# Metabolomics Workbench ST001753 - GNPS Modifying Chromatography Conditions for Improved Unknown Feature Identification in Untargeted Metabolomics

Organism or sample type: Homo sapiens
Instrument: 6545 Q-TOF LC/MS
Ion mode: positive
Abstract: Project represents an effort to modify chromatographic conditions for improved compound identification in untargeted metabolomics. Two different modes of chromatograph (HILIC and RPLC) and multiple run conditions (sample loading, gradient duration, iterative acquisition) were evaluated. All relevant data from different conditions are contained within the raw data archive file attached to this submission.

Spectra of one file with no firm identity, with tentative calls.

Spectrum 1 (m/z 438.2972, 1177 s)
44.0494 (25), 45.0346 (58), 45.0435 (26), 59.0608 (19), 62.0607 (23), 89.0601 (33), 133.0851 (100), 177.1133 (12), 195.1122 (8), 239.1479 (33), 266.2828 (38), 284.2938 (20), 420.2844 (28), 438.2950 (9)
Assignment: Tentative composition C21H45NO6P+.

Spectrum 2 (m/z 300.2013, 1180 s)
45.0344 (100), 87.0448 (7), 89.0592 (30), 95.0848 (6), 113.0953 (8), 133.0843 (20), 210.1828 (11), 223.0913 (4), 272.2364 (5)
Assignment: Likely Hexaethylene glycol, OCCOCCOCCOCCOCCOCCO (C12H26O7, [M+NH4]+).
Possible structures for C12H26O7 [M+NH4]+ (probability): Hexaethylene glycol, OCCOCCOCCOCCOCCOCCO (0.88); something else (0.12)

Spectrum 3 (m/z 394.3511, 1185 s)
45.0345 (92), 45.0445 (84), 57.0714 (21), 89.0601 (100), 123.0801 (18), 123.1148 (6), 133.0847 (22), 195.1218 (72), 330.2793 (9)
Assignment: Tentative composition C21H48NO5+. The call may need more than this one scan.
Possible structures for C21H44O5 [M+NH4]+ (probability): 2-[2-[2-(2-tridecoxyethoxy)ethoxy]ethoxy]ethanol, CCCCCCCCCCCCCOCCOCCOCCOCCO (0.10); something else (0.90)

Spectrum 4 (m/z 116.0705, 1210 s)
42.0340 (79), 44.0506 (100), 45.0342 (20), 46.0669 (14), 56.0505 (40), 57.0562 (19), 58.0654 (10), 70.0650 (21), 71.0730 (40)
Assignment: Neutral losses: CH2O2 to 70.0650, C2H4O2 to 56.0505. Composition C5H10NO2+; not identified further.

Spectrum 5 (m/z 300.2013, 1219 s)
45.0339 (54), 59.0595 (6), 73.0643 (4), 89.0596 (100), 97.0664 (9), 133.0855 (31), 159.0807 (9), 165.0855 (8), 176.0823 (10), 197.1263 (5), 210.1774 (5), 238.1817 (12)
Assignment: Likely Hexaethylene glycol, OCCOCCOCCOCCOCCOCCO (C12H26O7, [M+NH4]+).
Possible structures for C12H26O7 [M+NH4]+ (probability): Hexaethylene glycol, OCCOCCOCCOCCOCCOCCO (0.88); something else (0.12)

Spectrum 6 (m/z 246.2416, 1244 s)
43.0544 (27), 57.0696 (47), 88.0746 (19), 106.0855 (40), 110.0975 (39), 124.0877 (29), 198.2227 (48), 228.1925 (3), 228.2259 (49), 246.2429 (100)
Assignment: Likely formula C14H31NO2 ([M+H]+, ion C14H32NO2+).

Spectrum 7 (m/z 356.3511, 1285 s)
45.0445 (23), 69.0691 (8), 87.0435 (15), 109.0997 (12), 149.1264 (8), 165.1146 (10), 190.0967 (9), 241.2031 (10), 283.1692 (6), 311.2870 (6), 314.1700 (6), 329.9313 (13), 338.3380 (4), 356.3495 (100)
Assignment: Small ions: 87.0435 C4H7O2+, 69.0691 C5H9+. Formula: undetermined. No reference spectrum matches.

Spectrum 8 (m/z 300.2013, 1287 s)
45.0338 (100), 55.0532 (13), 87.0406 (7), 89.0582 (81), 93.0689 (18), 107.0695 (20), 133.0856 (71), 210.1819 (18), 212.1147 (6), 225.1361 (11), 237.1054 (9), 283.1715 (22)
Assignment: Likely Hexaethylene glycol, OCCOCCOCCOCCOCCOCCO (C12H26O7, [M+NH4]+).
Possible structures for C12H26O7 [M+NH4]+ (probability): Hexaethylene glycol, OCCOCCOCCOCCOCCOCCO (0.87); something else (0.13)

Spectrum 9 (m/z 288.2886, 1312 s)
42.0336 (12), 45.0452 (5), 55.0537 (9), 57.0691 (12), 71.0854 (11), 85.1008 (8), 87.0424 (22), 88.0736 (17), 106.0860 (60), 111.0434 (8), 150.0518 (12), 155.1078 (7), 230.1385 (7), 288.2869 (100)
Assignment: Composition C17H38NO2+; not identified further.
Possible structures for C17H34O2 [M+NH4]+ (probability): Methyl hexadecanoate, CCCCCCCCCCCCCCCC(=O)OC (0.30); FA 17:0, CCCCCCCCCCCCCCCCC(=O)O (0.05); something else (0.65)

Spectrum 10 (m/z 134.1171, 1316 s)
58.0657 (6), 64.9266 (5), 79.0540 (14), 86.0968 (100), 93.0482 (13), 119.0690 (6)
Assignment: Likely formula C6H15NO2 ([M+H]+, ion C6H16NO2+).

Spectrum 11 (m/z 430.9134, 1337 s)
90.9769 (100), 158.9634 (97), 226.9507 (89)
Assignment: Likely salt cluster ion: C6H6O12Na7+.

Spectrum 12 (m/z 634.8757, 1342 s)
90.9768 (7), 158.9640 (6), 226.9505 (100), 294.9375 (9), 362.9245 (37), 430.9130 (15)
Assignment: Likely inorganic or metal-containing ion.

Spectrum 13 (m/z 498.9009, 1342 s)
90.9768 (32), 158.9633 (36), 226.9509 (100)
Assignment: Likely inorganic or metal-containing ion.

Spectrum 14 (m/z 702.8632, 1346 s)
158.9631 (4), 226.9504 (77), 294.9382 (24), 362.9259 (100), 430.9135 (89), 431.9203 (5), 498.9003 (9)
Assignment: Likely salt cluster ion: C10H6O16F6Na9+.

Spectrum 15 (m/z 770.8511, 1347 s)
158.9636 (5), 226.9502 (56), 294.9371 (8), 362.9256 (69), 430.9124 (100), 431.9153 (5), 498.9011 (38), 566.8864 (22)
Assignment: Likely salt cluster ion: C11H7O18F6Na10+.

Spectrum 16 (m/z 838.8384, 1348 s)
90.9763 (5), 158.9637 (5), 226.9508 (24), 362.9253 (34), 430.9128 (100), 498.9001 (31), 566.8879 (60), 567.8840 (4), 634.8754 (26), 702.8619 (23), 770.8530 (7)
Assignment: Likely salt cluster ion: C12H8O20F6Na11+.

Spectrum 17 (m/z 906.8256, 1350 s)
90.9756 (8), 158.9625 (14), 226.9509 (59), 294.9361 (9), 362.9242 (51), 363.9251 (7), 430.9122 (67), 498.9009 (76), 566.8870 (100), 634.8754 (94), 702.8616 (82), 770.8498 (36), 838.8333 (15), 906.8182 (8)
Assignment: Likely salt cluster ion: C13H13O26Na14+.

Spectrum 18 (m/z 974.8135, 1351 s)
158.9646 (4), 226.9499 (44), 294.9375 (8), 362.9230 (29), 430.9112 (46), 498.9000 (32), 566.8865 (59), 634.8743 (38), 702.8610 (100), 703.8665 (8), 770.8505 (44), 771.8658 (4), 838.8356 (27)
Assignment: Likely salt cluster ion: C14H14O28Na15+.

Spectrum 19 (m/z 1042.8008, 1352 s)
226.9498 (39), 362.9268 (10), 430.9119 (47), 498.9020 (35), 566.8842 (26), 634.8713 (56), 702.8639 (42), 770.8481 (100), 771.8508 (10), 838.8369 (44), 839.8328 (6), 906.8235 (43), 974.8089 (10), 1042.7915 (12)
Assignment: Likely salt cluster ion: C15H13O28F3Na15+.

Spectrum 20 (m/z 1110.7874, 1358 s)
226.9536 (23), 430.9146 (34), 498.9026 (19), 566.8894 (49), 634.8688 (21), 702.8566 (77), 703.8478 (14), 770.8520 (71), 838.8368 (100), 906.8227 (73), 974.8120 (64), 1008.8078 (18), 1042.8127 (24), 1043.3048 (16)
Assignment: Likely salt cluster ion: C16H12O28F6Na15+.

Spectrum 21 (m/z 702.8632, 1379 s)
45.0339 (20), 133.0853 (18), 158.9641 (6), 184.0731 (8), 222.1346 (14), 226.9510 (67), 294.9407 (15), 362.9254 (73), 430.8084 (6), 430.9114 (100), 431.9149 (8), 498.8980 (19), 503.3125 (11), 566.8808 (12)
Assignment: Likely salt cluster ion: C10H6O16F6Na9+.

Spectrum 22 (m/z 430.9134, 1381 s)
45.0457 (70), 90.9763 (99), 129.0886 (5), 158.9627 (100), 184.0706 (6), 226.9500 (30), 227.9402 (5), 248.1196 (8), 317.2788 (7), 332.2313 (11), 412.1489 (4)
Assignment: Likely salt cluster ion: C6H6O12Na7+.

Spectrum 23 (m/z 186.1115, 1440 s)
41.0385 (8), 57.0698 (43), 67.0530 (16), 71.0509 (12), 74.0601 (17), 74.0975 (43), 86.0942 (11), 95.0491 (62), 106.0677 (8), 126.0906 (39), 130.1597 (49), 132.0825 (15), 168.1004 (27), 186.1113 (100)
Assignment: Neutral losses: H2O to 168.1004, C2H4O2 to 126.0906, C3H9NO2 to 95.0491, C5H7NO3 to 57.0698. Likely formula C9H15NO3 ([M+H]+, ion C9H16NO3+).
Possible structures for C9H15NO3 [M+H]+ (probability): Ecgonine, CN1C2CCC1C(C(=O)O)C(O)C2 (0.11); something else (0.89)

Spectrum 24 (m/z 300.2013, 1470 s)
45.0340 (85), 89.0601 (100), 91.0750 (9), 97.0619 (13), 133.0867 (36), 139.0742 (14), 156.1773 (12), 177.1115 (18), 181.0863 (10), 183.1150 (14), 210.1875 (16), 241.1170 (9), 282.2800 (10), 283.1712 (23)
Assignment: Likely Hexaethylene glycol, OCCOCCOCCOCCOCCOCCO (C12H26O7, [M+NH4]+).
Possible structures for C12H26O7 [M+NH4]+ (probability): Hexaethylene glycol, OCCOCCOCCOCCOCCOCCO (0.87); something else (0.13)

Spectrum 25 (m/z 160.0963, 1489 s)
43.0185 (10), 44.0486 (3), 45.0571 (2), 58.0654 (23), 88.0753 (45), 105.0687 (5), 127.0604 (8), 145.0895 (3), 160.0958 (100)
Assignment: Likely Betonicine, C[N+]1(C)CC(O)CC1C(=O)[O-] (C7H13NO3, [M+H]+).
Possible structures (probability): Betonicine, C[N+]1(C)CC(O)CC1C(=O)[O-] as [M+H]+ (0.82); 4-methyl-1,4-oxazepane-6-carboxylic acid, CN1CCOCC(C(=O)O)C1 as [M+H]+ (0.05); 4-hydroxy-1,1-dimethyl-3-pyrrolidin-1-iumcarboxylic acid, C[N+]1(C)CC(O)C(C(=O)O)C1 as [M]+ (0.04); something else (0.09)

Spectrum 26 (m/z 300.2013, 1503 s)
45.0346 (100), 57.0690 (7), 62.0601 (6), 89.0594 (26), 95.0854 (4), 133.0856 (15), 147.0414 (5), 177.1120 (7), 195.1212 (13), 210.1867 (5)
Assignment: Composition C12H30NO7+; not identified further.

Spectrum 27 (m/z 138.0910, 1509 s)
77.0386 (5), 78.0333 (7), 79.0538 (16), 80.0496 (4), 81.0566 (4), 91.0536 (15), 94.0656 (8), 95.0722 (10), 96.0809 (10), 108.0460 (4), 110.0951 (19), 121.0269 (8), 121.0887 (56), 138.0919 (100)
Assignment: Neutral losses: CO to 110.0951, C2H2O to 96.0809. Likely formula C8H11NO ([M+H]+, ion C8H12NO+).
Possible structures (probability): 2,4,6-Trimethylpyridine 1-oxide, Cc1cc(C)[n+]([O-])c(C)c1 as [M+H]+ (0.24); 1-hydroxy-2,4,5-trimethylpyridin-1-ium, Cc1cc(C)[n+](O)cc1C as [M]+ (0.13); 1-hydroxy-2,3,6-trimethylpyridin-1-ium, Cc1ccc(C)[n+](O)c1C as [M]+ (0.09); 1-hydroxy-2,3,4-trimethylpyridin-1-ium, Cc1cc[n+](O)c(C)c1C as [M]+ (0.07); 2,3,5-trimethyl-1-oxidopyridin-1-ium, Cc1cc(C)c(C)[n+]([O-])c1 as [M+H]+ (0.04); something else (0.43)

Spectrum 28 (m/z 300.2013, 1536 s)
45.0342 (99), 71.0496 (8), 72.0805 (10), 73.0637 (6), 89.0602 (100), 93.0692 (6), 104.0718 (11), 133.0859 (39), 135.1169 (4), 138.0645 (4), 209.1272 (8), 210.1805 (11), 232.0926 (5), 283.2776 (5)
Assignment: Likely Hexaethylene glycol, OCCOCCOCCOCCOCCOCCO (C12H26O7, [M+NH4]+).
Possible structures for C12H26O7 [M+NH4]+ (probability): Hexaethylene glycol, OCCOCCOCCOCCOCCOCCO (0.88); something else (0.12)

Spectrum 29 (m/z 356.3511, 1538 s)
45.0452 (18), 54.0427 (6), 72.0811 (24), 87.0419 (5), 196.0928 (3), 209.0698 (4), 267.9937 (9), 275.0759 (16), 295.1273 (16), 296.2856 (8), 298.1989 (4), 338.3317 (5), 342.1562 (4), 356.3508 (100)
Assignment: Tentative composition C22H46NO2+.
